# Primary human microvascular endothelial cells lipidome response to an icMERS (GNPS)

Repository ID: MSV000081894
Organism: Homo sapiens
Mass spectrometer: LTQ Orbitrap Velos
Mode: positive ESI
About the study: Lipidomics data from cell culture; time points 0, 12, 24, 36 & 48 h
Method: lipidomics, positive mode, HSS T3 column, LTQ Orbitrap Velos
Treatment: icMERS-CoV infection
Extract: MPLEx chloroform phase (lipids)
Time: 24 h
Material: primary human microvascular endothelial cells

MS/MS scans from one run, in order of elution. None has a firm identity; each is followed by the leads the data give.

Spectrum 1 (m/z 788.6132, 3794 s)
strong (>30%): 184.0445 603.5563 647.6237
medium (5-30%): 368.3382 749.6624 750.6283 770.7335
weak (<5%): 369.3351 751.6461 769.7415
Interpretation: Best ion formula, uncertain: C44H87NO8P+.

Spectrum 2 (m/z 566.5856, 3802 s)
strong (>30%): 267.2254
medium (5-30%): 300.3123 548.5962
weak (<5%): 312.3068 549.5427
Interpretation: Best ion formula, uncertain: C37H76NO2+. A better scan would help confirm this. Some main peaks are unassigned, so the spectrum may be mixed.

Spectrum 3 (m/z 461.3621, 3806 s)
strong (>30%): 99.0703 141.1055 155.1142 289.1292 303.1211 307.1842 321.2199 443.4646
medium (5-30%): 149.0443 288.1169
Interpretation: Ion formula C29H49O4+; adduct and structure open. A better scan would help confirm this. Some main peaks are unassigned, so the spectrum may be mixed.

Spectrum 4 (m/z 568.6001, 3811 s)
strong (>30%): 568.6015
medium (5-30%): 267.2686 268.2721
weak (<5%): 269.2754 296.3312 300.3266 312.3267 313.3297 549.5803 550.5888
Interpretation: Best ion formula, uncertain: C37H78NO2+. A better scan would help confirm this.

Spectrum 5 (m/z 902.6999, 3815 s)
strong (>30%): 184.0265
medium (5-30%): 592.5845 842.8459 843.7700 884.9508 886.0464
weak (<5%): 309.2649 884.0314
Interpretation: Best ion formula, uncertain: C54H97NO7P+. A better scan would help confirm this. Some main peaks are unassigned, so the spectrum may be mixed.

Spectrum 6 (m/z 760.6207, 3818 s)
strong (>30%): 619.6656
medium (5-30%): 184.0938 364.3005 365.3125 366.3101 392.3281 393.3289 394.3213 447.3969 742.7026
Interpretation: Best ion formula, uncertain: C43H87NO7P+.

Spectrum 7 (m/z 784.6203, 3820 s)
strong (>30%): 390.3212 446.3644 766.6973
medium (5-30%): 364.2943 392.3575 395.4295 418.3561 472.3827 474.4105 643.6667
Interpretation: Best ion formula, uncertain: C45H87NO7P+.

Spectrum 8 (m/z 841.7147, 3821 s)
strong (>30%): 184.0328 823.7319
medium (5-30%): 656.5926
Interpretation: Best ion formula, uncertain: C49H98N2O6P+. A better scan would help confirm this.

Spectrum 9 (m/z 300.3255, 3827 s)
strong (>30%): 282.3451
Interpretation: Ion formula C19H42NO+; adduct and structure open. A better scan would help confirm this. Some main peaks are unassigned, so the spectrum may be mixed.

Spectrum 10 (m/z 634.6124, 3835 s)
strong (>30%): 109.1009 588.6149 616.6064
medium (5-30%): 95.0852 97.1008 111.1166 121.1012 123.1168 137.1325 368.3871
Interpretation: By mass alone: 137.1325 C10H17+, 123.1168 C9H15+, 121.1012 C9H13+, 111.1166 C8H15+, 109.1009 C8H13+, 97.1008 C7H13+, 95.0852 C7H11+.

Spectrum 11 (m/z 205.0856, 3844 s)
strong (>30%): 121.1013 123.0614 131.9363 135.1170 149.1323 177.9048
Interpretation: Best ion formula, uncertain: C12H13O3+. A better scan would help confirm this.

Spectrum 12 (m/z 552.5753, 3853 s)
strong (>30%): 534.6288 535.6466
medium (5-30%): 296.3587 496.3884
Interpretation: Likely inorganic or metal-containing ion. (p = 0.65)

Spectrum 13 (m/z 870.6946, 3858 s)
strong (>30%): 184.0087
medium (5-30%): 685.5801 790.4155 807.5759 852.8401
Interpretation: Best ion formula, uncertain: C50H97NO8P+. A better scan would help confirm this.

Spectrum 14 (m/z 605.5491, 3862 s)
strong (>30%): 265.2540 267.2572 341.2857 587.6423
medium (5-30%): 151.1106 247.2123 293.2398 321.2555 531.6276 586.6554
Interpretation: Ion formula C39H73O4+; adduct and structure open. A better scan would help confirm this.

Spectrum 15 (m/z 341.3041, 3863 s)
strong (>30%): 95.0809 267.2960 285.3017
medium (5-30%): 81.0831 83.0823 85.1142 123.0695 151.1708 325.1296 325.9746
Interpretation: Ion formula C21H41O3+; adduct and structure open. A better scan would help confirm this. Some main peaks are unassigned, so the spectrum may be mixed.
